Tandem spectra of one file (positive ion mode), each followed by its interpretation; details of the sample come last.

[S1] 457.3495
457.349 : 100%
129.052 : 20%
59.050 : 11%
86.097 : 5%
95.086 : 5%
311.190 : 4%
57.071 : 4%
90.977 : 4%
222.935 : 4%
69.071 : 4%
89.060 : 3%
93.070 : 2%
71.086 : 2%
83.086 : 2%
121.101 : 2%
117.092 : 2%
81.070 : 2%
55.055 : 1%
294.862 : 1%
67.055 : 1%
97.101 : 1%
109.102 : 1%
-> Fragments with one fitting formula: 121.101 C9H13+, 117.092 C6H13O2+, 109.102 C8H13+, 97.101 C7H13+, 95.086 C7H11+, 93.070 C7H9+, 89.060 C4H9O2+, 86.097 C5H12N+, 83.086 C6H11+, 81.070 C6H9+, 71.086 C5H11+, 69.071 C5H9+, 67.055 C5H7+, 59.050 C3H7O+, 57.071 C4H9+, 55.055 C4H7+. Observed at 57.9 min.

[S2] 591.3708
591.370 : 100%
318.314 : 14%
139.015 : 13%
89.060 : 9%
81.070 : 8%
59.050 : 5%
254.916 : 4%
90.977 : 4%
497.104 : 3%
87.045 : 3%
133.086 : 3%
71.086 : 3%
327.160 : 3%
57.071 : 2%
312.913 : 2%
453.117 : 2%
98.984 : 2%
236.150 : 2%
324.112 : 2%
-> Fragments with one fitting formula: 89.060 C4H9O2+, 87.045 C4H7O2+, 81.070 C6H9+, 71.086 C5H11+, 59.050 C3H7O+, 57.071 C4H9+. Observed at 58.5 min.

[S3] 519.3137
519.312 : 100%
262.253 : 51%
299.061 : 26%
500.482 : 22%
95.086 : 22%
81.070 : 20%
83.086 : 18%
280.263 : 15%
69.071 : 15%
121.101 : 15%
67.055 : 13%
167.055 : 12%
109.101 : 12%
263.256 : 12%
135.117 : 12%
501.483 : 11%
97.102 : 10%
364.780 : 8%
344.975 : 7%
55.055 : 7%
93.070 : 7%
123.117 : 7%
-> Reads as siloxane background ion. This scan alone may not settle the call. Observed at 58.6 min.

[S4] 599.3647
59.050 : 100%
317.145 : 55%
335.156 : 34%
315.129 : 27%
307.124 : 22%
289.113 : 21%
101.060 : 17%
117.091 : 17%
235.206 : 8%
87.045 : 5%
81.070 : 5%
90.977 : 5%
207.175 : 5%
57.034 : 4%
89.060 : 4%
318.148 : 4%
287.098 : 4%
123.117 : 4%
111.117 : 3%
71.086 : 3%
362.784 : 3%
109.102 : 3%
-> Ranked ion formulas (unconfirmed): C29H51N4O9+ (score 0.12, explains 97%). Fragments with one fitting formula: 117.091 C6H13O2+, 101.060 C5H9O2+, 59.050 C3H7O+. Observed at 58.2 min.

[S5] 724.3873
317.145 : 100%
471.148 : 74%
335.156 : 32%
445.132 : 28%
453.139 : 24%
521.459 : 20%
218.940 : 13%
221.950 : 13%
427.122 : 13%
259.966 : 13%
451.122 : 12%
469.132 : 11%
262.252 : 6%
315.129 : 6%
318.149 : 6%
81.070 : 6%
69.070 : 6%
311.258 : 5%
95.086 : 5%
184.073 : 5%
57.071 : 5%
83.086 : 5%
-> Fragments with one fitting formula: 95.086 C7H11+, 81.070 C6H9+, 69.070 C5H9+. Observed at 58.1 min.

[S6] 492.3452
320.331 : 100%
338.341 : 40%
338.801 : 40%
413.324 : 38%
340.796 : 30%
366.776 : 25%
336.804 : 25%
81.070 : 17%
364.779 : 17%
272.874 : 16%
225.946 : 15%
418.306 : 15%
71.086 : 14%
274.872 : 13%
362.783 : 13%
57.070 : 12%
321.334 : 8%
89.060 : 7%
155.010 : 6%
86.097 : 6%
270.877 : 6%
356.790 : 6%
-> Fragments with one fitting formula: 89.060 C4H9O2+, 86.097 C5H12N+, 81.070 C6H9+, 71.086 C5H11+, 57.070 C4H9+. Observed at 58.1 min.

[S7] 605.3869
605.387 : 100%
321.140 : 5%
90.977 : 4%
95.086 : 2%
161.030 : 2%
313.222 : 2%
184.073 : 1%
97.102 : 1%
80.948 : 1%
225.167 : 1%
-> Fragments with one fitting formula: 97.102 C7H13+, 95.086 C7H11+. Observed at 58.5 min.

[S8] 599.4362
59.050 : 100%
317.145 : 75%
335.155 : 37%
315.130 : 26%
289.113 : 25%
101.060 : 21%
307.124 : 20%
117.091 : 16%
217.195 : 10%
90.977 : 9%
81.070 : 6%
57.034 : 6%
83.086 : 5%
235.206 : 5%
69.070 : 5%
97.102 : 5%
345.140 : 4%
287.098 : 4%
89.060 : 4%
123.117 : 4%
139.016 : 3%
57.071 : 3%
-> Tentatively PPG (10), CC(O)COC(C)COC(C)COC(C)COC(C)COC(C)COC(C)COC(C)COC(C)COC(C)CO (C30H62O11, [M+H]+). Class: Organooxygen compounds. Observed at 58.5 min.
Ranked candidates for C30H62O11 [M+H]+: PPG (10), CC(O)COC(C)COC(C)COC(C)COC(C)COC(C)COC(C)COC(C)COC(C)COC(C)CO: 0.60; CC(O)COC(C)COC(C)COC(C)COC(C)COCC(C)OCC(C)OCC(C)OCC(C)OCC(C)O: 0.03; something else: 0.37
Assigned peaks: 57.034 = C3H5O+; 59.050 = C3H7O+; 69.070 = C5H9+; 81.070 = C6H9+; 83.086 = C6H11+; 97.102 = C7H13+; 101.060 = C5H9O2+; 117.091 = C6H13O2+; 217.195 = C16H25+; 235.206 = C16H27O+; 287.098 = C9H19O10+; 289.113 = C9H21O10+; 315.130 = C11H23O10+; 317.145 = C11H25O10+; 345.140 = C12H25O11+

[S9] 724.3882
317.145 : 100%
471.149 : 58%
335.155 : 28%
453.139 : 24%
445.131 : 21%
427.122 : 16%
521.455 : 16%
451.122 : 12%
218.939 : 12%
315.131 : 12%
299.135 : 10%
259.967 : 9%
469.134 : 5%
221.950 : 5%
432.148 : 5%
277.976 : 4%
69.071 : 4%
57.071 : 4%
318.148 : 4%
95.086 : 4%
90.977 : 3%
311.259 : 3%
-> Ranked ion formulas (unconfirmed): C35H59NNaO13+ (score 0.15, explains 88%). Observed at 58.6 min.

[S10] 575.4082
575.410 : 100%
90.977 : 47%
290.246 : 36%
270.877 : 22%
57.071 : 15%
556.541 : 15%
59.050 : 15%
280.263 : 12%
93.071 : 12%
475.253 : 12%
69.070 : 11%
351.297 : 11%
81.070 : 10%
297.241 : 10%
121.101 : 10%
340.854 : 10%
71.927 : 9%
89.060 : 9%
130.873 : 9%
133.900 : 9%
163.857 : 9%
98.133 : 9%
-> Best ion formula, uncertain: C33H60KO5+. Another ion of the same compound would help confirm this. Observed at 58.3 min.

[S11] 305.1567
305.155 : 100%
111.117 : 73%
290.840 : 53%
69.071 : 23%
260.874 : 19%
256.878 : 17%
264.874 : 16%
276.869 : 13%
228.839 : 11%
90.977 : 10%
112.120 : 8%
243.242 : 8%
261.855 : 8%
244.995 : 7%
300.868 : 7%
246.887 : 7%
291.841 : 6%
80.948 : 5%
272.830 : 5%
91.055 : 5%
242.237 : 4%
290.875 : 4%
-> Fragments with one fitting formula: 111.117 C8H15+, 91.055 C7H7+, 69.071 C5H9+. Observed at 58.0 min.

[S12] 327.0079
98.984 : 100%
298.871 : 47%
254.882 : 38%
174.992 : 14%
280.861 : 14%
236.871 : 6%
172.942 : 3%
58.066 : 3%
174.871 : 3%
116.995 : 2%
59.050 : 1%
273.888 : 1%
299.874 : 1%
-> Best ion formula, uncertain: C9H19Cl3O4P+. Class: Organic phosphoric acids and derivatives. Observed at 58.0 min.
Ranked candidates for C9H18Cl3O4P [M+H]+: Tris(1-chloro-2-propyl)phosphate, CC(CCl)OP(=O)(OC(C)CCl)OC(C)CCl: 0.22; something else: 0.78

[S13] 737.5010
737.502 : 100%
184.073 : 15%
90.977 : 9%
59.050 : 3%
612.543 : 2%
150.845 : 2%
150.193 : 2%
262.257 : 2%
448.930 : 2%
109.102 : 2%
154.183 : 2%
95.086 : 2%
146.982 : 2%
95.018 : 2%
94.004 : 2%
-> Fragments with one fitting formula: 109.102 C8H13+, 95.086 C7H11+. Observed at 58.7 min.

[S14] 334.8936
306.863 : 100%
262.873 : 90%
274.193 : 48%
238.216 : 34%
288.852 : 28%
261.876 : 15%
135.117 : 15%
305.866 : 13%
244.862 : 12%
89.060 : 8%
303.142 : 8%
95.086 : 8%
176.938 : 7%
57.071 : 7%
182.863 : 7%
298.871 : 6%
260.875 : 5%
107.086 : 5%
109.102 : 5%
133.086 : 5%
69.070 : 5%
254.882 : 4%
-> Mass differences fit C2H4 to 306.863, C2H6O to 288.852. Fragments with one fitting formula: 95.086 C7H11+, 89.060 C4H9O2+, 57.071 C4H9+. Observed at 58.3 min.

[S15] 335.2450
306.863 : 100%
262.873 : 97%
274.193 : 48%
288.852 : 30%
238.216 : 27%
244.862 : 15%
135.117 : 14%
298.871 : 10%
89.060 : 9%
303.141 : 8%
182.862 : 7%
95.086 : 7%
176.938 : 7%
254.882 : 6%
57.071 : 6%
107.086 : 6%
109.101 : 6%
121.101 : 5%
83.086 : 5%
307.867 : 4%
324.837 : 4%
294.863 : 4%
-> Fragments with one fitting formula: 135.117 C10H15+, 121.101 C9H13+, 109.101 C8H13+, 107.086 C8H11+, 95.086 C7H11+, 89.060 C4H9O2+, 57.071 C4H9+. Observed at 58.0 min.

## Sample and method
Source: Bathymodiolus azoricus
Mass spectrometer: Q Exactive
Preparation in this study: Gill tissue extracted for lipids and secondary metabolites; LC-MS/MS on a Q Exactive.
Material: gill tissue
Title: Bathymodiolus comp
Tags: metabolomics
